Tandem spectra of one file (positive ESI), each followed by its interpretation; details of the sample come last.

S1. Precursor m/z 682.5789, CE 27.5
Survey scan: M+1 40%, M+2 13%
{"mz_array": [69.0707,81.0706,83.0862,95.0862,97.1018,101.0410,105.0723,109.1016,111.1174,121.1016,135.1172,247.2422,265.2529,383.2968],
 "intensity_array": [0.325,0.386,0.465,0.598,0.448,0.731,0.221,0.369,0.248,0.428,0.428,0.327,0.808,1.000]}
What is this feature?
By mass alone: 111.1174 C8H15+, 109.1016 C8H13+, 97.1018 C7H13+, 95.0862 C7H11+, 83.0862 C6H11+, 81.0706 C6H9+, 69.0707 C5H9+. No confident formula. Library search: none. Retention 806 s.

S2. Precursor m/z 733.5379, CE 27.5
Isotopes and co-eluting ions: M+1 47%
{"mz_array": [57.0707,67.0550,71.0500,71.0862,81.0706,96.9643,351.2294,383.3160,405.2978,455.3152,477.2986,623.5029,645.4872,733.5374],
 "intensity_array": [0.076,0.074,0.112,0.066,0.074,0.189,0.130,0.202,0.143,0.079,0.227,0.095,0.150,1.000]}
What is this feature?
Best ion formula, uncertain: C45H74NaO6+. Retention 805 s.
Peak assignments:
57.0707 C4H9+
67.0550 C5H7+
71.0500 C4H7O+
71.0862 C5H11+
81.0706 C6H9+
455.3152 C27H44NaO4+
477.2986 C29H42NaO4+
623.5029 C39H68NaO4+
645.4872 C41H66NaO4+ (loss of C4H8O2)
733.5374 C45H74NaO6+ precursor

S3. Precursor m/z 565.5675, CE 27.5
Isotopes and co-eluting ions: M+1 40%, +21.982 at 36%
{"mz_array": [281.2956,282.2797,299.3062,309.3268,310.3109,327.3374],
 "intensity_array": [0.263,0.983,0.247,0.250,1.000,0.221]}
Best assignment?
Likely N-[2-(hexadecanoylamino)ethyl]octadecanamide, CCCCCCCCCCCCCCCCCC(=O)NCCNC(=O)CCCCCCCCCCCCCCC or a close isomer (C36H72N2O2, [M+H]+). (p = 0.73). Retention 806 s.
Chance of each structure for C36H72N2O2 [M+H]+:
N-[2-(hexadecanoylamino)ethyl]octadecanamide, CCCCCCCCCCCCCCCCCC(=O)NCCNC(=O)CCCCCCCCCCCCCCC: 0.73
not listed: 0.27
Peak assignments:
281.2956 C18H37N2+
282.2797 C18H36NO+
299.3062 C18H39N2O+
309.3268 C20H41N2+
310.3109 C20H40NO+
327.3374 C20H43N2O+

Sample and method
Source: Homo sapiens
Mass spectrometer: Thermo Q Exactive Orbitrap
Study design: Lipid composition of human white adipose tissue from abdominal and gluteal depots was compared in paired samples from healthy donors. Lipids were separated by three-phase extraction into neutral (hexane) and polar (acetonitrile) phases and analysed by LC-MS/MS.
Material: adipose tissue
Clinical group: healthy
Extract: hexane phase (neutral lipids)
Sample metadata: sample source: Abdominal WAT; extraction phase: HEX
Data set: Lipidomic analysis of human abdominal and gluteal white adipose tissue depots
